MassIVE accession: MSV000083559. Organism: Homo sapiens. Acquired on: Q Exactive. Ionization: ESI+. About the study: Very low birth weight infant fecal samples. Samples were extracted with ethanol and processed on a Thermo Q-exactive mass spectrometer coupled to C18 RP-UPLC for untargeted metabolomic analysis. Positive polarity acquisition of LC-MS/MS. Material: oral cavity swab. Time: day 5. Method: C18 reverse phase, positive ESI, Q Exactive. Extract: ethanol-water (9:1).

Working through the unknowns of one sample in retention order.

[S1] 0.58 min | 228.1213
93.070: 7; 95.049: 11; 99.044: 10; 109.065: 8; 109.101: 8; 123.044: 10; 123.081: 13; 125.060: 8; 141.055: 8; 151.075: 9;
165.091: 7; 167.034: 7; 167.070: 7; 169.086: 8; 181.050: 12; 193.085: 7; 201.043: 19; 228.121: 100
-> Losses from the precursor: H2O + NH3 to 193.085. Tentative composition C9H19NNaO4+. A better scan would help confirm this. (p = 0.69)

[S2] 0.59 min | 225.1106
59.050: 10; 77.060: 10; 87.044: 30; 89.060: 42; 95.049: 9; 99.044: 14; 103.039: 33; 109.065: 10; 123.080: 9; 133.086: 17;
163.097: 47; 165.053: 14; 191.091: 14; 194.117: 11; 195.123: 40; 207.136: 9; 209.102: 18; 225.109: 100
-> Likely formula C10H18O4 ([M+Na]+, ion C10H18NaO4+). A better scan would help confirm this. (p = 0.72)

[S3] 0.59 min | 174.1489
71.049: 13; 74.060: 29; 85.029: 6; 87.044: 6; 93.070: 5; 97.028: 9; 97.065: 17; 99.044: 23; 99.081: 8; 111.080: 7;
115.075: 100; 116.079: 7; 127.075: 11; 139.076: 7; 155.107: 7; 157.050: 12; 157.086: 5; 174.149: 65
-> Losses from the precursor: C3H9N to 115.075. Tentatively CC1(C)CC(O)CC(C)(C)N1O (C9H19NO2, [M+H]+). (p = 0.54).
Candidates for C9H19NO2 [M+H]+, with the chance of each: CC1(C)CC(O)CC(C)(C)N1O 0.54 | 3,3,7,7-tetramethyloxazepan-5-ol, CC1(C)CC(O)CC(C)(C)ON1 0.03 | something else 0.43

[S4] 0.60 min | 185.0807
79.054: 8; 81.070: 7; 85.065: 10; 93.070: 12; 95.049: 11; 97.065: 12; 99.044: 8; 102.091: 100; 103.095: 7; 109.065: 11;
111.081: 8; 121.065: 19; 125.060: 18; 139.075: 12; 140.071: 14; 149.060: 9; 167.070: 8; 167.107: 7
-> Losses from the precursor: CH2O2 to 139.075, C2H4O2 to 125.060, CH2O2 + H2O to 121.065. The ion is C9H13O4+.

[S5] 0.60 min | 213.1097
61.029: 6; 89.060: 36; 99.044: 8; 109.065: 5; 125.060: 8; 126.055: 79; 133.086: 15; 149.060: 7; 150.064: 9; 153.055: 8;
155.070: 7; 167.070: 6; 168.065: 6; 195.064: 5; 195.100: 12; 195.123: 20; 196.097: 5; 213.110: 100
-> Losses from the precursor: H2O to 195.100. Tentative composition C9H18NaO4+.

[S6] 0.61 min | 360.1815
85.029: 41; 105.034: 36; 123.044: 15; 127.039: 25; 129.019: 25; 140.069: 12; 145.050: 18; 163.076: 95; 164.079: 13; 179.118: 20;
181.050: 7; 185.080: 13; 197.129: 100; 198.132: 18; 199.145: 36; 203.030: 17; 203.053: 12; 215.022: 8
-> Tentative composition C20H26NO5+. (p = 0.61)

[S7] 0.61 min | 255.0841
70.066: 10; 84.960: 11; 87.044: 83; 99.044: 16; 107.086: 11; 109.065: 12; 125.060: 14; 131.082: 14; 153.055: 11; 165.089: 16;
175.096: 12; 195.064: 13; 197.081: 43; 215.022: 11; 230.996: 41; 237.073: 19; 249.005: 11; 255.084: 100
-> Losses from the precursor: H2O to 237.073, C2H4O2 to 195.064. Fragments with one fitting formula: 131.082 C5H11N2O2+, 99.044 C5H7O2+, 87.044 C4H7O2+. No confident formula. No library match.

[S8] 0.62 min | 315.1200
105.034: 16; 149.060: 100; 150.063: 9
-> Candidate ion formulas, none certain: C13H19N2O7+ 0.11. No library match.

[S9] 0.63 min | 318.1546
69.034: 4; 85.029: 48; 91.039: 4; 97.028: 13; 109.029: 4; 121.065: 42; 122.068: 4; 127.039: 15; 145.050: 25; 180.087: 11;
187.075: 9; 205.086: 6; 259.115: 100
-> The ion is C14H24NO7+. Class: Organooxygen compounds. (p = 1.00)

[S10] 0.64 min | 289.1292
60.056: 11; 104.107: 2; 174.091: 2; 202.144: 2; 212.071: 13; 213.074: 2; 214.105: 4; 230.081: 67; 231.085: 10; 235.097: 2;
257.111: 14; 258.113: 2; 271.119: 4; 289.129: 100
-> Likely formula C14H16N4O3 ([M+H]+, ion C14H17N4O3+). A better scan would help confirm this. (p = 0.70)

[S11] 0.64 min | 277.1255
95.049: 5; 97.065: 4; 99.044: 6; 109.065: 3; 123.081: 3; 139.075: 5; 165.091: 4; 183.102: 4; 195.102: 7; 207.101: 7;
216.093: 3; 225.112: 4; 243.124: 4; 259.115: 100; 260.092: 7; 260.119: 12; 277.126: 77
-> Losses from the precursor: H2O to 259.115. Likely formula C10H22O7 ([M+Na]+, ion C10H22NaO7+). A better scan would help confirm this. (p = 0.71)

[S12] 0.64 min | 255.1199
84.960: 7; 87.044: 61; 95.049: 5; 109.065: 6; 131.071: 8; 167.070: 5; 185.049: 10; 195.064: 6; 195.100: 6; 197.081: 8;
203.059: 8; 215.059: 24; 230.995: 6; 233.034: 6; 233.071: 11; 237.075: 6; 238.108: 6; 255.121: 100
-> Tentative composition C11H20NaO5+. (p = 0.59)

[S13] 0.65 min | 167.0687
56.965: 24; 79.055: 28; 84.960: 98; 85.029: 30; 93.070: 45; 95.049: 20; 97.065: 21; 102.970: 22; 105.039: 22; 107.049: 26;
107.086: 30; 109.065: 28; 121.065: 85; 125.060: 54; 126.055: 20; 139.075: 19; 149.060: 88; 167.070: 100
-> The ion is C9H11O3+. (p = 0.92)

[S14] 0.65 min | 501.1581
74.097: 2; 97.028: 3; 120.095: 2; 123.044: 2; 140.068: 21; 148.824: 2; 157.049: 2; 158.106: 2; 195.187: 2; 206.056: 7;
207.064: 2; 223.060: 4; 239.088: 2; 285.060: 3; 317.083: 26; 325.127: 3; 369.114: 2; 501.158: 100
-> Losses from the precursor: C6H8O6 to 325.127. Likely formula C20H30O13 ([M+Na]+, ion C20H30NaO13+). Class: Organooxygen compounds. A better scan would help confirm this. (p = 0.92)

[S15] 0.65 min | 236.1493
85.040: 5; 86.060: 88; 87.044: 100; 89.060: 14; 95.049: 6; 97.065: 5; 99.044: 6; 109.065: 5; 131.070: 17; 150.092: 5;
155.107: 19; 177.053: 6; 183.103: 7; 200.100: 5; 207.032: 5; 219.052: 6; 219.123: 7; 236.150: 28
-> Tentative composition C10H22NO5+. (p = 0.80)

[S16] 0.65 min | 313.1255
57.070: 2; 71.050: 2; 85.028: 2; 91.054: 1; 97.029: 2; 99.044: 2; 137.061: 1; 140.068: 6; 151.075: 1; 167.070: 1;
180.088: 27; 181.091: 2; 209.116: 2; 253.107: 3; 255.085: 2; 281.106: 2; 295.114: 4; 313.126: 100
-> Losses from the precursor: H2O to 295.114. Fragments with one fitting formula: 85.028 C4H5O2+, 71.050 C4H7O+, 57.070 C4H9+. No confident formula. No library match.

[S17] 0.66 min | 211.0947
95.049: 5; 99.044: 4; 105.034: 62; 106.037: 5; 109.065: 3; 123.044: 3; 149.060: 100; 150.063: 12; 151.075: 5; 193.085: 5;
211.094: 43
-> Tentative composition C9H16NaO4+. This ion alone may not settle the call.

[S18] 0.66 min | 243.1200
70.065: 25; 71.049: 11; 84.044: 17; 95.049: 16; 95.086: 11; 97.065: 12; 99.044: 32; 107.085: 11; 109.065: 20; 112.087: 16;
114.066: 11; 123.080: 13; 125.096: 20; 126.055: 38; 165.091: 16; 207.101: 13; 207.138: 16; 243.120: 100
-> Fragments with one fitting formula: 112.087 C5H10N3+, 84.044 C4H6NO+, 71.049 C4H7O+. Candidate ion formulas, none certain: C8H15N6O3+ 0.76. Top candidate: [M+H]+ of C8H14N6O3. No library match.

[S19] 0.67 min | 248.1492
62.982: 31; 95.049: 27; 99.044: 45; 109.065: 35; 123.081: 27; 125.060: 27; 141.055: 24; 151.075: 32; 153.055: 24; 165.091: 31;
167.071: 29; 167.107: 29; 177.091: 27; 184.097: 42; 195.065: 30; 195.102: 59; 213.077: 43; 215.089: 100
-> Tentative composition C11H22NO5+. (p = 0.79)

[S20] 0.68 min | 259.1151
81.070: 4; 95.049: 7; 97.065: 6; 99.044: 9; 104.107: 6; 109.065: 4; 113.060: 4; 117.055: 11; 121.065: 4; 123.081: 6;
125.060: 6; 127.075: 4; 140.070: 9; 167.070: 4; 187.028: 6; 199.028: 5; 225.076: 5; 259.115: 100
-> Likely formula C10H20O6 ([M+Na]+, ion C10H20NaO6+). This ion alone may not settle the call. (p = 0.74)

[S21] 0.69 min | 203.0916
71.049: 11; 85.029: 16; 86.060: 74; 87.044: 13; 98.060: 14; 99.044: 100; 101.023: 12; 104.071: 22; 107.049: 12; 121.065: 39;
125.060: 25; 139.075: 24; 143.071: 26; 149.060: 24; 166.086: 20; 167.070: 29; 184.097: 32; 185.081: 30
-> Losses from the precursor: H2O to 185.081, 2 H2O to 167.070, C2H4O2 to 143.071, CH2O2 + H2O to 139.075. The ion is C9H15O5+. A better scan would help confirm this. (p = 0.94)

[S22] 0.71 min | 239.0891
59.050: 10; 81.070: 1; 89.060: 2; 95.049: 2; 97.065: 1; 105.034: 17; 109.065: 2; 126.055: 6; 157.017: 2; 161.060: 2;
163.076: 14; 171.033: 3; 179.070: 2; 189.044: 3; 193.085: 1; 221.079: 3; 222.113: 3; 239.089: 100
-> Losses from the precursor: H2O to 221.079. Tentative composition C10H16NaO5+. A better scan would help confirm this. (p = 0.80)

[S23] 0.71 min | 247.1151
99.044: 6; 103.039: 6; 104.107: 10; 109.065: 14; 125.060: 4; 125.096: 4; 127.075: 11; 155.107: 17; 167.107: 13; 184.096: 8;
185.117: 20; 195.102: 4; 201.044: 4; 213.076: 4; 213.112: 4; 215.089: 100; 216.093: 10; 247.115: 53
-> Losses from the precursor: CH4O to 215.089. Tentative composition C9H20NaO6+. A better scan would help confirm this. (p = 0.77)

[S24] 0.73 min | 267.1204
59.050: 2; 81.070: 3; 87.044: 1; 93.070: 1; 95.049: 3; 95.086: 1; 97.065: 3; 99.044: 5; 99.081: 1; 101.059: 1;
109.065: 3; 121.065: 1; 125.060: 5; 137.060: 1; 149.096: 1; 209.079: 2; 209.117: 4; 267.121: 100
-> Tentative composition C12H20NaO5+. (p = 0.58)

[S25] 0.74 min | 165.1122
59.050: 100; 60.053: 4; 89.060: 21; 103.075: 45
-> [M+H]+ of C7H16O4, probably Triethylene glycol monomethyl ether, COCCOCCOCCO. Class: Organooxygen compounds. (p = 0.75).
Candidates for C7H16O4 [M+H]+, with the chance of each: Triethylene glycol monomethyl ether, COCCOCCOCCO 0.75 | something else 0.25
